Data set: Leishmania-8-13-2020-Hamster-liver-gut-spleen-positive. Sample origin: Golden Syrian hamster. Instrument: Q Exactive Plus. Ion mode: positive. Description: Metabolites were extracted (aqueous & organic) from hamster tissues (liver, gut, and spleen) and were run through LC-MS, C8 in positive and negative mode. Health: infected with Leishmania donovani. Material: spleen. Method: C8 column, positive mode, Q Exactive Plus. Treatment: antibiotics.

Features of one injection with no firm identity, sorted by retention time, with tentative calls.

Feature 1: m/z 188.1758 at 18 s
72.081 100 <C4H10N+>
100.076 73 <C5H10NO+ loss of C4H12N2>
117.103 9 <C5H13N2O+ loss of C4H9N>
171.149 24 <C9H19N2O+ loss of NH3>
188.176 22 <precursor>
Interpretation: [M+H]+ of C9H21N3O; best candidate, uncertain: N1-Acetylspermidine, CC(=O)NCCCNCCCCN. Likely class: Carboximidic acids and derivatives. Confidence 0.52.
Chance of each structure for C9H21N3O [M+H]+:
- N1-Acetylspermidine, CC(=O)NCCCNCCCCN 0.52
- N8-Acetylspermidine, CC(=O)NCCCCNCCCN 0.06
- none of these 0.42

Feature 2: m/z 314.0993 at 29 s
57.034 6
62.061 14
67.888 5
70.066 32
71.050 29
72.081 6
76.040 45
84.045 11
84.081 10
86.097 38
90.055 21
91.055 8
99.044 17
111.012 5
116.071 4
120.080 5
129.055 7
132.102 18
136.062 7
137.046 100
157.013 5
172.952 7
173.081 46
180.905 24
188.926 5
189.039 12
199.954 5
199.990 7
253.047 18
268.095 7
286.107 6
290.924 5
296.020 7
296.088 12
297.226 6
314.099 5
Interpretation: Neutral losses: C2H8NO4P to 173.081. By mass alone: 129.055 C6H9O3+, 99.044 C5H7O2+, 91.055 C7H7+, 90.055 C3H8NO2+, 86.097 C5H12N+, 84.081 C5H10N+, 84.045 C4H6NO+, 76.040 C2H6NO2+, 72.081 C4H10N+, 71.050 C4H7O+, 70.066 C4H8N+, 62.061 C2H8NO+, 57.034 C3H5O+. Often a marker: 86.097 (leucine or isoleucine immonium), 70.066 (proline immonium); isomers are possible. Candidate ion formulas, none certain: C15H17NNaO5+ (score 0.32, explains 88%).

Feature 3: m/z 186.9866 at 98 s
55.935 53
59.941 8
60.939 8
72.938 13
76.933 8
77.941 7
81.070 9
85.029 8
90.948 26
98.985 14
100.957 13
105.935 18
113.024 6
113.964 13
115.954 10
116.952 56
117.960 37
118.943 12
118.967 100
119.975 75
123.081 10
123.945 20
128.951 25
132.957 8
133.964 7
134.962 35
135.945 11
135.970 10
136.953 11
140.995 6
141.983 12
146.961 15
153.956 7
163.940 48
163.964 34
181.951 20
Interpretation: Likely inorganic or metal-containing ion. Confidence 0.80.

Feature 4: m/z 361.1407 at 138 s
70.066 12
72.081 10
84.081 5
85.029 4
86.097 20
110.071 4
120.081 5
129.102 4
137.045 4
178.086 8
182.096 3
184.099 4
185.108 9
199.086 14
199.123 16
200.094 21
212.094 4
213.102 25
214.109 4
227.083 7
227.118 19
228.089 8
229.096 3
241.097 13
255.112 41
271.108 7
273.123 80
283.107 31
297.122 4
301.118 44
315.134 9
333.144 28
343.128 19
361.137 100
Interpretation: By mass alone: 120.081 C8H10N+, 86.097 C5H12N+, 84.081 C5H10N+, 72.081 C4H10N+, 70.066 C4H8N+. Often a marker: 86.097 (leucine or isoleucine immonium), 70.066 (proline immonium); isomers are possible.

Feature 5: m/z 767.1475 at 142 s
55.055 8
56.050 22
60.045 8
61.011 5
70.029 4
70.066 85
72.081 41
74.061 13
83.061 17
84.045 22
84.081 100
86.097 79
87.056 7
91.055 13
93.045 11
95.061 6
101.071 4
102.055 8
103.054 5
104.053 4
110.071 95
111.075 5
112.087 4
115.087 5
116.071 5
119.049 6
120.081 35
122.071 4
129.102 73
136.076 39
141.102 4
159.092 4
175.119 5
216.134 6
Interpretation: By mass alone: 120.081 C8H10N+, 110.071 C5H8N3+, 102.055 C4H8NO2+, 95.061 C5H7N2+, 93.045 C5H5N2+, 91.055 C7H7+, 87.056 C3H7N2O+, 86.097 C5H12N+, 84.081 C5H10N+, 84.045 C4H6NO+, 83.061 C4H7N2+, 74.061 C3H8NO+, 72.081 C4H10N+, 70.066 C4H8N+, 60.045 C2H6NO+, 56.050 C3H6N+, 55.055 C4H7+. Often a marker: 120.081 (phenylalanine immonium), 110.071 (histidine immonium), 86.097 (leucine or isoleucine immonium); isomers are possible.

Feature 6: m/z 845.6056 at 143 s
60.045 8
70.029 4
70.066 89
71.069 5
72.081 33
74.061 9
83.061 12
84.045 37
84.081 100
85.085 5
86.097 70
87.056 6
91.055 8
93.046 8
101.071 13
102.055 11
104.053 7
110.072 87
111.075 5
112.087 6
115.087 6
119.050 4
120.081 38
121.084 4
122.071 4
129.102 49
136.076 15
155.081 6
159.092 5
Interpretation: By mass alone: 136.076 C8H10NO+, 120.081 C8H10N+, 115.087 C5H11N2O+, 110.072 C5H8N3+, 102.055 C4H8NO2+, 101.071 C4H9N2O+, 93.046 C5H5N2+, 91.055 C7H7+, 87.056 C3H7N2O+, 86.097 C5H12N+, 84.081 C5H10N+, 84.045 C4H6NO+, 83.061 C4H7N2+, 74.061 C3H8NO+, 72.081 C4H10N+, 70.066 C4H8N+, 60.045 C2H6NO+. Often a marker: 136.076 (tyrosine immonium), 120.081 (phenylalanine immonium), 110.072 (histidine immonium); isomers are possible.

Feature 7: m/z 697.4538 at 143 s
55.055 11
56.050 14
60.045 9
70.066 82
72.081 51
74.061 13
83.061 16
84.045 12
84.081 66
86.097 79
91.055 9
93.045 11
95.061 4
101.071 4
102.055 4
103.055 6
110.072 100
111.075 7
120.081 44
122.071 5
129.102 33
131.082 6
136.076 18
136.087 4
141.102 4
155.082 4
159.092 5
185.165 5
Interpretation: By mass alone: 131.082 C5H11N2O2+, 122.071 C6H8N3+, 120.081 C8H10N+, 110.072 C5H8N3+, 103.055 C8H7+, 93.045 C5H5N2+, 91.055 C7H7+, 86.097 C5H12N+, 84.081 C5H10N+, 84.045 C4H6NO+, 83.061 C4H7N2+, 74.061 C3H8NO+, 72.081 C4H10N+, 70.066 C4H8N+, 60.045 C2H6NO+, 56.050 C3H6N+, 55.055 C4H7+. Often a marker: 120.081 (phenylalanine immonium), 110.072 (histidine immonium), 86.097 (leucine or isoleucine immonium); isomers are possible.

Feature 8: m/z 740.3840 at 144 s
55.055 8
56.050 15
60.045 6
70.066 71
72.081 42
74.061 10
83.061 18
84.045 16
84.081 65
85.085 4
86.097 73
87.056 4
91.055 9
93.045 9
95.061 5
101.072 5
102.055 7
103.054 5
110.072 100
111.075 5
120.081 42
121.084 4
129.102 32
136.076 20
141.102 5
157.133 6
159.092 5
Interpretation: By mass alone: 120.081 C8H10N+, 110.072 C5H8N3+, 102.055 C4H8NO2+, 93.045 C5H5N2+, 91.055 C7H7+, 86.097 C5H12N+, 84.081 C5H10N+, 84.045 C4H6NO+, 83.061 C4H7N2+, 74.061 C3H8NO+, 72.081 C4H10N+, 70.066 C4H8N+, 60.045 C2H6NO+, 56.050 C3H6N+, 55.055 C4H7+. Often a marker: 120.081 (phenylalanine immonium), 110.072 (histidine immonium), 86.097 (leucine or isoleucine immonium); isomers are possible.

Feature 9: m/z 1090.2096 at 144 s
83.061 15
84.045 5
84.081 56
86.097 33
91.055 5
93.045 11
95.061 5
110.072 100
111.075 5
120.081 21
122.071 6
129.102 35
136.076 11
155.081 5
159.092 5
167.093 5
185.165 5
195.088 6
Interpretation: By mass alone: 122.071 C6H8N3+, 120.081 C8H10N+, 110.072 C5H8N3+, 95.061 C5H7N2+, 93.045 C5H5N2+, 86.097 C5H12N+, 84.081 C5H10N+, 83.061 C4H7N2+. Often a marker: 120.081 (phenylalanine immonium), 110.072 (histidine immonium), 86.097 (leucine or isoleucine immonium); isomers are possible.

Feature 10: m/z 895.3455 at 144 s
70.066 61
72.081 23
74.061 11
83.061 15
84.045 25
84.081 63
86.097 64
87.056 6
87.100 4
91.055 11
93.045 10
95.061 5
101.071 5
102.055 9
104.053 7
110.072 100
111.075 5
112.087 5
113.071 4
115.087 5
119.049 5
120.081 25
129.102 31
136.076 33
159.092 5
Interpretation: By mass alone: 120.081 C8H10N+, 115.087 C5H11N2O+, 112.087 C5H10N3+, 110.072 C5H8N3+, 102.055 C4H8NO2+, 93.045 C5H5N2+, 91.055 C7H7+, 87.056 C3H7N2O+, 86.097 C5H12N+, 84.081 C5H10N+, 84.045 C4H6NO+, 83.061 C4H7N2+, 74.061 C3H8NO+, 72.081 C4H10N+, 70.066 C4H8N+. Often a marker: 120.081 (phenylalanine immonium), 110.072 (histidine immonium), 86.097 (leucine or isoleucine immonium); isomers are possible.

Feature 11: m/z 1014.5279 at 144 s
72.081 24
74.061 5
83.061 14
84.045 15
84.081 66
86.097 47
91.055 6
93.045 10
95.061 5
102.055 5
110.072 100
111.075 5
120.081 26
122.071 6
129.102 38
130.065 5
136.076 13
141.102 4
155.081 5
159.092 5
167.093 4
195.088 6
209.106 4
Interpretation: By mass alone: 159.092 C10H11N2+, 122.071 C6H8N3+, 120.081 C8H10N+, 110.072 C5H8N3+, 93.045 C5H5N2+, 91.055 C7H7+, 86.097 C5H12N+, 84.081 C5H10N+, 84.045 C4H6NO+, 83.061 C4H7N2+, 72.081 C4H10N+. Often a marker: 120.081 (phenylalanine immonium), 110.072 (histidine immonium), 86.097 (leucine or isoleucine immonium); isomers are possible.

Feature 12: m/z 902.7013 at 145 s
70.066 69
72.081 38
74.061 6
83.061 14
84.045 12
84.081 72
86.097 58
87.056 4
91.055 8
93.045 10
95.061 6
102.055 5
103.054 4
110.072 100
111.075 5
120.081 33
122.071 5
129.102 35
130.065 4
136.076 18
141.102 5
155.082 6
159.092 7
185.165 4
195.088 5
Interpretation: By mass alone: 159.092 C10H11N2+, 122.071 C6H8N3+, 120.081 C8H10N+, 110.072 C5H8N3+, 95.061 C5H7N2+, 93.045 C5H5N2+, 91.055 C7H7+, 86.097 C5H12N+, 84.081 C5H10N+, 84.045 C4H6NO+, 83.061 C4H7N2+, 74.061 C3H8NO+, 72.081 C4H10N+, 70.066 C4H8N+. Often a marker: 120.081 (phenylalanine immonium), 110.072 (histidine immonium), 86.097 (leucine or isoleucine immonium); isomers are possible.

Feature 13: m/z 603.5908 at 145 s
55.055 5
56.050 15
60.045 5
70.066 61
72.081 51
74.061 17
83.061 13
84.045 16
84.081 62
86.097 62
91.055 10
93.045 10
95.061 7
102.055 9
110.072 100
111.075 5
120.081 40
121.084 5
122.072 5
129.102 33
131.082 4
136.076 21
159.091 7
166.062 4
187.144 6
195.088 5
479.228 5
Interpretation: By mass alone: 159.091 C10H11N2+, 120.081 C8H10N+, 110.072 C5H8N3+, 102.055 C4H8NO2+, 95.061 C5H7N2+, 93.045 C5H5N2+, 91.055 C7H7+, 86.097 C5H12N+, 84.081 C5H10N+, 84.045 C4H6NO+, 83.061 C4H7N2+, 74.061 C3H8NO+, 72.081 C4H10N+, 70.066 C4H8N+, 60.045 C2H6NO+, 56.050 C3H6N+, 55.055 C4H7+. Often a marker: 120.081 (phenylalanine immonium), 110.072 (histidine immonium), 86.097 (leucine or isoleucine immonium); isomers are possible.

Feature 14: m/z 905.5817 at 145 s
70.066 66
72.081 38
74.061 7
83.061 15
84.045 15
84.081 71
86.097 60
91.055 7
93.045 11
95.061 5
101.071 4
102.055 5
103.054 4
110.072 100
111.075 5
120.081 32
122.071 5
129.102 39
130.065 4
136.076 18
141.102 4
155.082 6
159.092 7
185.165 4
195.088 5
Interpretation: By mass alone: 159.092 C10H11N2+, 122.071 C6H8N3+, 120.081 C8H10N+, 110.072 C5H8N3+, 102.055 C4H8NO2+, 95.061 C5H7N2+, 93.045 C5H5N2+, 91.055 C7H7+, 86.097 C5H12N+, 84.081 C5H10N+, 84.045 C4H6NO+, 83.061 C4H7N2+, 74.061 C3H8NO+, 72.081 C4H10N+, 70.066 C4H8N+. Often a marker: 120.081 (phenylalanine immonium), 110.072 (histidine immonium), 86.097 (leucine or isoleucine immonium); isomers are possible.

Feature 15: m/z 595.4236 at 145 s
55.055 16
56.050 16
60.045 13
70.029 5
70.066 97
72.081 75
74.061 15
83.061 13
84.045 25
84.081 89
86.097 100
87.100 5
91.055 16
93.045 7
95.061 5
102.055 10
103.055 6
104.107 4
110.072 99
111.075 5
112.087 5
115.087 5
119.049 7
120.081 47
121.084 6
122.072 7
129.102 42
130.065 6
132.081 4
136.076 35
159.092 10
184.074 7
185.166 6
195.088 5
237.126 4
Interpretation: By mass alone: 159.092 C10H11N2+, 130.065 C9H8N+, 120.081 C8H10N+, 110.072 C5H8N3+, 103.055 C8H7+, 102.055 C4H8NO2+, 93.045 C5H5N2+, 91.055 C7H7+, 86.097 C5H12N+, 84.081 C5H10N+, 84.045 C4H6NO+, 83.061 C4H7N2+, 74.061 C3H8NO+, 72.081 C4H10N+, 70.066 C4H8N+, 60.045 C2H6NO+, 56.050 C3H6N+, 55.055 C4H7+. Often a marker: 120.081 (phenylalanine immonium), 110.072 (histidine immonium), 91.055 (benzyl or tropylium); isomers are possible.

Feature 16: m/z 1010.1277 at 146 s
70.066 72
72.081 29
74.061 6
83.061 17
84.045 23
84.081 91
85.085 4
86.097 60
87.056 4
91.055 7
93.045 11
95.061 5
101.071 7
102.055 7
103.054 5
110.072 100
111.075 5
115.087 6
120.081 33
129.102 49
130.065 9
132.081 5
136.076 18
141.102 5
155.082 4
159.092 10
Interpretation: By mass alone: 159.092 C10H11N2+, 130.065 C9H8N+, 120.081 C8H10N+, 115.087 C5H11N2O+, 110.072 C5H8N3+, 102.055 C4H8NO2+, 101.071 C4H9N2O+, 95.061 C5H7N2+, 93.045 C5H5N2+, 91.055 C7H7+, 86.097 C5H12N+, 84.081 C5H10N+, 84.045 C4H6NO+, 83.061 C4H7N2+, 74.061 C3H8NO+, 72.081 C4H10N+, 70.066 C4H8N+. Often a marker: 120.081 (phenylalanine immonium), 110.072 (histidine immonium), 86.097 (leucine or isoleucine immonium); isomers are possible.
